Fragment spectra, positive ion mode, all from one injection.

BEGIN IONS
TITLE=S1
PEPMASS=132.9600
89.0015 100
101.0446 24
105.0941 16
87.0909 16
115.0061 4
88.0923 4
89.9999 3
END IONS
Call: Reads as inorganic or metal-containing ion. This scan alone may not settle the call. Estimated probability 0.78. Retention time: 8.9 min.

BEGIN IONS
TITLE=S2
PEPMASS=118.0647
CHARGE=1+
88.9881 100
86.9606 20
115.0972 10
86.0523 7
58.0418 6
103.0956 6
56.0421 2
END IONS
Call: Ion formula probably C8H8N+. This scan alone may not settle the call. Much of the strong signal is not assigned to this ion. Retention time: 9.0 min.

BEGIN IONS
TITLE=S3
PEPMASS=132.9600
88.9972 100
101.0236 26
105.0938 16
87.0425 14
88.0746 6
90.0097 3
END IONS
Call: Reads as inorganic or metal-containing ion. This scan alone may not settle the call. Estimated probability 0.78. Retention time: 9.1 min.

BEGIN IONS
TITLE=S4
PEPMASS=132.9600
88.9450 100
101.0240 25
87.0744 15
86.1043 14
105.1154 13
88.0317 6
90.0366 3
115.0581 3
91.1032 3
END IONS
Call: Reads as inorganic or metal-containing ion. This scan alone may not settle the call. Estimated probability 0.78. Retention time: 8.9 min.

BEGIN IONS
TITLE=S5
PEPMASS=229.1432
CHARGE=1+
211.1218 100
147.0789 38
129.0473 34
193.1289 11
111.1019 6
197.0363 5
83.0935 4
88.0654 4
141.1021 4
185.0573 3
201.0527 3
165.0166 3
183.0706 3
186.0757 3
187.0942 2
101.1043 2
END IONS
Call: Ion formula probably C12H21O4+. This scan alone may not settle the call. Much of the strong signal is not assigned to this ion. Retention time: 8.9 min.

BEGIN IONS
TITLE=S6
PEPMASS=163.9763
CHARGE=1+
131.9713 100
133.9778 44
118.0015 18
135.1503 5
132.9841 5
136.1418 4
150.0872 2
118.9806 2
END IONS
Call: Reads as inorganic or metal-containing ion. This scan alone may not settle the call. Estimated probability 0.69. Retention time: 8.9 min.

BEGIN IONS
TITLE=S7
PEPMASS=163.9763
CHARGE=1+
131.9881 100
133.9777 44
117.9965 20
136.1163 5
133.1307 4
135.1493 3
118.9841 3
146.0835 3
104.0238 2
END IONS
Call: Reads as inorganic or metal-containing ion. This scan alone may not settle the call. Estimated probability 0.71. Retention time: 8.8 min.

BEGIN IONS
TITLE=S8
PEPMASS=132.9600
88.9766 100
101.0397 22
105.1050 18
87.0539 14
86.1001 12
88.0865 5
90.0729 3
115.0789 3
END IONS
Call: Reads as inorganic or metal-containing ion. This scan alone may not settle the call. Estimated probability 0.78. Retention time: 8.9 min.

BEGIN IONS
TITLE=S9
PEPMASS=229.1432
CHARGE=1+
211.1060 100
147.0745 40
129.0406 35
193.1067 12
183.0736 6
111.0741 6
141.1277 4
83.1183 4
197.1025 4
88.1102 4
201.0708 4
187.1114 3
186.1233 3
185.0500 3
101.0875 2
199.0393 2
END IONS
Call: Ion formula probably C12H21O4+. This scan alone may not settle the call. Much of the strong signal is not assigned to this ion. Retention time: 9.1 min.

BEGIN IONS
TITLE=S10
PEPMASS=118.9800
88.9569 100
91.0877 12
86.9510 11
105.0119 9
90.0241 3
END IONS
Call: Reads as inorganic or metal-containing ion. This scan alone may not settle the call. Estimated probability 0.78. Retention time: 9.1 min.

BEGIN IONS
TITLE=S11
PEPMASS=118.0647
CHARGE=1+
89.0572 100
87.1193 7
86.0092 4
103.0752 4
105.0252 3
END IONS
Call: Ion formula probably C8H8N+. This scan alone may not settle the call. Much of the strong signal is not assigned to this ion. Retention time: 9.0 min.

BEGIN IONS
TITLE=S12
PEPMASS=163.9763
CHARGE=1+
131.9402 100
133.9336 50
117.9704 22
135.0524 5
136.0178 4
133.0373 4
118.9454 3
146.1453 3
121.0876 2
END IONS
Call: Reads as inorganic or metal-containing ion. This scan alone may not settle the call. Estimated probability 0.77. Retention time: 8.9 min.

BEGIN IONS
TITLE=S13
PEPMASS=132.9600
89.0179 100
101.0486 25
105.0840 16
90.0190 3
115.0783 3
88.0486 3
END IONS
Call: Reads as inorganic or metal-containing ion. This scan alone may not settle the call. Estimated probability 0.78. Retention time: 9.1 min.

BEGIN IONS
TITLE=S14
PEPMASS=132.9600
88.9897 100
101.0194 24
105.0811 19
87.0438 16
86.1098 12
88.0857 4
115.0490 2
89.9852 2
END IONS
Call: Reads as inorganic or metal-containing ion. This scan alone may not settle the call. Estimated probability 0.78. Retention time: 9.1 min.

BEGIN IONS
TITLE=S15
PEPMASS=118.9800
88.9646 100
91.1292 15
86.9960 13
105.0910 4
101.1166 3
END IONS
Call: Reads as inorganic or metal-containing ion. This scan alone may not settle the call. Estimated probability 0.78. Retention time: 8.9 min.

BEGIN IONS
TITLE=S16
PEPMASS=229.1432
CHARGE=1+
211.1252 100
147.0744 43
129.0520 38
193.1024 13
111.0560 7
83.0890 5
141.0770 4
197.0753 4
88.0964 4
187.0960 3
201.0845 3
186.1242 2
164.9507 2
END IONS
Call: Ion formula probably C12H21O4+. This scan alone may not settle the call. Much of the strong signal is not assigned to this ion. Retention time: 8.9 min.

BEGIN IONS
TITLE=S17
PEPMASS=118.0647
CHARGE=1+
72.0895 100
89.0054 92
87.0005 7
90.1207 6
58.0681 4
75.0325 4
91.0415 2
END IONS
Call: Ion formula probably C8H8N+. This scan alone may not settle the call. Much of the strong signal is not assigned to this ion. Retention time: 9.0 min.

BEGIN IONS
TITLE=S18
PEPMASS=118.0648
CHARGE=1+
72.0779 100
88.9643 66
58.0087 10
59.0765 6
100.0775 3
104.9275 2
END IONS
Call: Ion formula probably C8H8N+. This scan alone may not settle the call. Much of the strong signal is not assigned to this ion. Retention time: 9.0 min.

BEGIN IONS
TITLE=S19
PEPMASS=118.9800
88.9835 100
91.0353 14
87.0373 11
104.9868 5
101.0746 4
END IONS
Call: Reads as inorganic or metal-containing ion. This scan alone may not settle the call. Estimated probability 0.78. Retention time: 8.9 min.

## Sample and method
Organism or sample type: Homo sapiens
Mass spectrometer: LTQ Orbitrap Velos (Thermo Scientific)
Preparation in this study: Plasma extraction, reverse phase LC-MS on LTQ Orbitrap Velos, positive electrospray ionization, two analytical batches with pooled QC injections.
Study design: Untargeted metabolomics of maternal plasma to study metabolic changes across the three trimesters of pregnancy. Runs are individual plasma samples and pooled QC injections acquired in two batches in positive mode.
Material: maternal plasma
Project: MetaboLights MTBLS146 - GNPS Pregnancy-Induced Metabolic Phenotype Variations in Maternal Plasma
